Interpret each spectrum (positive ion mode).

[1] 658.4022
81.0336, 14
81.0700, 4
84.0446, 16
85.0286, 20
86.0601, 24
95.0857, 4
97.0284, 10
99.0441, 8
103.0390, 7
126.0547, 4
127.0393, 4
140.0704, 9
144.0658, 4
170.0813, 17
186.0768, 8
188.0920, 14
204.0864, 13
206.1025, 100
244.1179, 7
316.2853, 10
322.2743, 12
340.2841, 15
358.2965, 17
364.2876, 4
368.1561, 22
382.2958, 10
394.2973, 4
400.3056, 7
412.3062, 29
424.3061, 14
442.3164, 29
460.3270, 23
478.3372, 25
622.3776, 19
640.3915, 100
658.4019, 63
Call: Mass differences fit H2O to 640.3915, C6H12O6 to 478.3372. By mass alone: 103.0390 C4H7O3+, 86.0601 C4H8NO+, 85.0286 C4H5O2+, 84.0446 C4H6NO+. Commonly read as 84.0446 (glutamate or glutamine fragment), though other structures fit. tR 4.2 min.

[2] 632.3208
76.0219, 8 C2H6NS+
116.0169, 7 C4H6NOS+
119.0857, 7 C9H11+
125.0962, 6 C8H13O+
130.0495, 5 C5H8NO3+
133.1017, 6 C10H13+
145.0608, 100 C5H9N2O3+
162.0225, 41 C5H8NO3S+
179.0484, 34
275.2007, 6 C18H27O2+
308.0910, 25
382.2423, 7
467.2607, 21 C20H39N2O10+
485.2675, 29
557.2873, 7 C27H45N2O8S+ (loss of C2H5NO2)
632.3235, 7 precursor
Call: Likely formula C29H49N3O10S ([M+H]+, ion C29H50N3O10S+). Class: Carboxylic acids and derivatives. This scan alone may not settle the call. (p = 0.81). tR 4.2 min.

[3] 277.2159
79.0546, 19 C6H7+
81.0700, 25 C6H9+
87.0442, 52 C4H7O2+
91.0540, 6 C7H7+
93.0697, 33 C7H9+
95.0855, 9 C7H11+
99.0802, 16 C6H11O+
105.0702, 5 C8H9+
107.0855, 21 C8H11+
109.1014, 8 C8H13+
119.0857, 9 C9H11+
121.1011, 18 C9H13+
123.1167, 5 C9H15+
133.1010, 5 C10H13+
135.1168, 21 C10H15+
145.1011, 4 C11H13+
147.1167, 8 C11H15+
147.8896, 4
149.1329, 19 C11H17+
151.1116, 7 C10H15O+
161.1323, 23 C12H17+
163.1120, 19 C11H15O+
163.1476, 7 C12H19+
165.1291, 4
172.0970, 90
207.1386, 4 C13H19O2+ (loss of C5H10)
259.2028, 12
277.2156, 100 precursor
Call: Composition C18H29O2+; not identified further. (p = 1.00). tR 4.3 min.

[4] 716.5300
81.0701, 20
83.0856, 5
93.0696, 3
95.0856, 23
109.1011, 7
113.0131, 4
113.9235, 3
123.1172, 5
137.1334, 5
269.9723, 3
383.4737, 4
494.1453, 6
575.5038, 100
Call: Tentative formulas, best first: C39H74NO10+ 0.48. By mass alone: 137.1334 C10H17+, 123.1172 C9H15+, 109.1011 C8H13+, 95.0856 C7H11+, 81.0701 C6H9+. tR 4.4 min.

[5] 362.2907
79.0544, 5 C6H7+
81.0700, 45 C6H9+
83.0855, 9 C6H11+
91.0543, 4
93.0699, 6 C7H9+
95.0855, 9 C7H11+
97.1012, 20 C7H13+
99.0805, 9 C6H11O+
107.0855, 7 C8H11+
109.1012, 43 C8H13+
119.0856, 8 C9H11+
121.1012, 3
123.1168, 23 C9H15+
125.0961, 25 C8H13O+
133.1012, 4
135.0797, 3
135.1167, 6 C10H15+
137.0961, 4 C9H13O+
149.1329, 4 C11H17+
151.1118, 8 C10H15O+
155.1068, 35 C9H15O2+
155.1430, 86 C10H19O+
161.1325, 6 C12H17+
163.1121, 4 C11H15O+
171.1016, 6 C9H15O3+
173.1173, 100 C9H17O3+
179.1434, 5 C12H19O+
189.1122, 29 C9H17O4+
213.1274, 7
227.1646, 7
231.1382, 5
241.1951, 3
259.2054, 5 C18H27O+
277.2160, 34 C18H29O2+ (loss of CH11NO3)
295.2267, 4
Call: A weak lead: FA 19:1;O3, C19H36O5, [M+NH4]+. (p = 0.69). tR 4.4 min.

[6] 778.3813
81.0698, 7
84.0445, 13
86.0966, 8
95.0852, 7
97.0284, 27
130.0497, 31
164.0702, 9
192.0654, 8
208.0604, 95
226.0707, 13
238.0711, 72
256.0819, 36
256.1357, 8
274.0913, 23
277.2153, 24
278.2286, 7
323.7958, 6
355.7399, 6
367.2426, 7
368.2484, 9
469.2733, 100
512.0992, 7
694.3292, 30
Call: By mass alone: 130.0497 C5H8NO3+, 95.0852 C7H11+, 86.0966 C5H12N+, 84.0445 C4H6NO+, 81.0698 C6H9+. tR 4.4 min.

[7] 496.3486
81.0336, 5 C5H5O+
81.0699, 10 C6H9+
86.0601, 20 C4H8NO+
95.0854, 9 C7H11+
97.0282, 6 C5H5O2+
98.0597, 8 C5H8NO+
122.0603, 5 C7H8NO+
126.0542, 5 C6H8NO2+
186.0766, 8 C8H12NO4+
188.0920, 9 C8H14NO4+
201.1022, 25
202.1058, 29
204.0879, 7 C8H14NO5+
206.1026, 100 C8H16NO5+
276.8463, 5
298.2716, 7
340.2841, 10
358.2939, 9 C20H40NO4+
362.1984, 5
412.3069, 7 C23H42NO5+ (loss of CH8O4)
424.3072, 11 C24H42NO5+ (loss of H8O4)
435.0562, 6
442.3149, 31 C24H44NO6+ (loss of 3 H2O)
460.3286, 42 C24H46NO7+ (loss of 2 H2O)
478.3385, 89 C24H48NO8+ (loss of H2O)
496.3489, 99 precursor
Call: Likely formula C24H49NO9 ([M+H]+, ion C24H50NO9+). (p = 0.78). tR 4.4 min.

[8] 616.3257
81.0700, 4
117.0909, 4
170.1001, 24 C9H16NS+
231.0438, 6
256.1369, 7 C13H22NO2S+
272.1183, 18 C18H14N3+
277.2163, 11 C18H29O2+
335.2034, 3
366.2466, 12
469.2734, 100 C24H41N2O5S+
541.2953, 10 C27H45N2O7S+ (loss of C2H5NO2)
616.3303, 3 precursor
Call: Best ion formula, uncertain: C29H50N3O9S+. This scan alone may not settle the call. (p = 0.69). tR 4.4 min.

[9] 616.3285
81.0701, 7 C6H9+
95.0856, 7 C7H11+
216.0565, 3
224.1106, 7 C12H18NOS+
231.0436, 7
256.1366, 40 C13H22NO2S+
277.2159, 9 C18H29O2+
309.2413, 3
352.2313, 5
358.1561, 21 C16H26N2O5S+•
359.1641, 4
366.2466, 7
384.2571, 4
469.2734, 100 C24H41N2O5S+
541.2942, 10 C27H45N2O7S+ (loss of C2H5NO2)
Call: Best ion formula, uncertain: C29H50N3O9S+. This scan alone may not settle the call. (p = 0.58). tR 4.5 min.

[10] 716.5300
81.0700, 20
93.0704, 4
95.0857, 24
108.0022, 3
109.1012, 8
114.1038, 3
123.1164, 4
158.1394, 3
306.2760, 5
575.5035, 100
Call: By mass alone: 109.1012 C8H13+, 95.0857 C7H11+, 81.0700 C6H9+. tR 4.5 min.

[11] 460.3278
79.0544, 5 C6H7+
80.0495, 7 C5H6N+
81.0702, 7 C6H9+
82.0654, 4
83.0857, 4
91.0543, 3
93.0699, 5 C7H9+
94.0651, 9 C6H8N+
95.0857, 10 C7H11+
97.0285, 6 C5H5O2+
107.0858, 3
108.0808, 4
109.1014, 6 C8H13+
119.0858, 5 C9H11+
121.1013, 4
127.0393, 4
144.0658, 5 C6H10NO3+
162.0764, 7 C6H12NO4+
226.1080, 4
262.2524, 19 C18H32N+
274.2530, 14
276.2687, 4
280.2645, 10 C18H34NO+
286.2531, 5
292.2632, 4 C19H34NO+
304.2628, 22
316.2649, 5 C21H34NO+
328.2638, 4 C22H34NO+
346.2742, 4 C22H36NO2+
358.2737, 4
376.2859, 8 C23H38NO3+ (loss of CH8O4)
388.2855, 4
394.2961, 32 C23H40NO4+ (loss of CH6O3)
406.2955, 39 C24H40NO4+ (loss of 3 H2O)
424.3061, 100 C24H42NO5+ (loss of 2 H2O)
442.3163, 52 C24H44NO6+ (loss of H2O)
Call: Likely formula C24H45NO7 ([M+H]+, ion C24H46NO7+). (p = 0.70). tR 4.5 min.

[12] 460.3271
79.0544, 5 C6H7+
80.0497, 6 C5H6N+
81.0701, 8 C6H9+
91.0541, 3
93.0699, 5 C7H9+
94.0652, 8 C6H8N+
95.0856, 7 C7H11+
97.0284, 6 C5H5O2+
107.0856, 4
109.1014, 4
119.0855, 7 C9H11+
121.1012, 4
144.0654, 3
162.0763, 6 C6H12NO4+
226.1074, 5 C11H16NO4+
262.2528, 15 C18H32N+
274.2527, 15
280.2632, 12 C18H34NO+
286.2528, 3
292.2632, 6 C19H34NO+
304.2629, 13
316.2632, 5 C21H34NO+
334.2744, 4
346.2749, 4
358.2748, 4 C23H36NO2+
376.2847, 6 C23H38NO3+ (loss of CH8O4)
388.2846, 3
394.2955, 34 C23H40NO4+ (loss of CH6O3)
406.2954, 34 C24H40NO4+ (loss of 3 H2O)
424.3060, 100 C24H42NO5+ (loss of 2 H2O)
442.3164, 49 C24H44NO6+ (loss of H2O)
460.3267, 10 precursor
Call: Likely formula C24H45NO7 ([M+H]+, ion C24H46NO7+). (p = 0.70). tR 4.6 min.

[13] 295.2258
79.0543, 17 C6H7+
81.0700, 26 C6H9+
83.0856, 17 C6H11+
91.0541, 14 C7H7+
93.0699, 25 C7H9+
95.0857, 24 C7H11+
97.0647, 10 C6H9O+
97.1012, 16 C7H13+
99.0804, 74 C6H11O+
105.0698, 10 C8H9+
107.0858, 18 C8H11+
109.1010, 17 C8H13+
111.0805, 6 C7H11O+
117.0700, 6 C9H9+
119.0854, 15 C9H11+
121.1008, 26 C9H13+
125.0963, 17 C8H13O+
133.1011, 17 C10H13+
135.1167, 27 C10H15+
137.0955, 6 C9H13O+
139.0753, 5 C8H11O2+
143.0850, 4 C11H11+
145.1009, 21 C11H13+
147.1165, 14 C11H15+
149.1323, 12 C11H17+
151.1119, 100 C10H15O+
161.1320, 20 C12H17+
163.1117, 50 C11H15O+
171.1160, 9
175.1481, 5 C13H19+
179.1431, 18 C12H19O+
189.1124, 6
241.1950, 6 C18H25+ (loss of 3 H2O)
259.2060, 20 C18H27O+ (loss of 2 H2O)
277.2158, 71 C18H29O2+ (loss of H2O)
295.2246, 5 precursor
Call: A weak lead: FA 18:3;O, C18H30O3, [M+H]+. (p = 0.53). tR 4.7 min.

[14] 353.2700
79.0544, 18 C6H7+
81.0700, 57 C6H9+
83.0856, 6 C6H11+
91.0542, 9 C7H7+
93.0699, 30 C7H9+
95.0855, 53 C7H11+
97.1012, 4
99.0803, 4 C6H11O+
105.0699, 10 C8H9+
107.0855, 29 C8H11+
109.1012, 34 C8H13+
117.0698, 6 C9H9+
119.0856, 11 C9H11+
121.1012, 36 C9H13+
123.1168, 21 C9H15+
131.0855, 19 C10H11+
133.1011, 14 C10H13+
135.1168, 35 C10H15+
137.1325, 9 C10H17+
145.1012, 15 C11H13+
147.1169, 15 C11H15+
149.1326, 27 C11H17+
159.1170, 18 C12H15+
161.1325, 15 C12H17+
163.1481, 21 C12H19+
173.1325, 21 C13H17+
175.1481, 6 C13H19+
177.1637, 8 C13H21+
187.1482, 14 C14H19+
201.1634, 4
233.2263, 5 C17H29+
243.2106, 36 C18H27+
261.2211, 100 C18H29O+ (loss of C3H8O3)
279.2309, 5 C18H31O2+ (loss of C3H6O2)
335.2578, 13 C21H35O3+ (loss of H2O)
353.2689, 16 precursor
Call: A weak lead: MG 18:3, C21H36O4, [M+H]+. (p = 0.57). tR 5.0 min.

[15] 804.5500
81.0699, 13 C6H9+
86.0965, 49 C5H12N+
95.0855, 12 C7H11+
109.1010, 5 C8H13+
123.1167, 4
146.9817, 100 C2H5NaO4P+
465.2377, 5
599.5031, 12
621.4854, 78
745.4777, 38 C41H71NaO8P+ (loss of C3H9N)
804.5510, 33 precursor
Call: A weak lead: PC 36:4, C44H80NO8P, [M+Na]+. (p = 0.59). tR 5.2 min.

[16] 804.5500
81.0699, 12 C6H9+
86.0965, 42 C5H12N+
93.0699, 5 C7H9+
95.0854, 12 C7H11+
109.1012, 6 C8H13+
146.9817, 100 C2H5NaO4P+
465.2384, 5
599.5045, 11
621.4861, 76
745.4780, 39 C41H71NaO8P+ (loss of C3H9N)
804.5505, 35 precursor
Call: A weak lead: PC 36:4, C44H80NO8P, [M+Na]+. (p = 0.59). tR 5.2 min.

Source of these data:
Species: Zea mays, Bacillus subtilis
Acquired on: Q-Exactive
Preparation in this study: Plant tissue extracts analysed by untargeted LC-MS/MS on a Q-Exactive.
Time: time point T2
Material: seed
Title: Corn Time Laps II
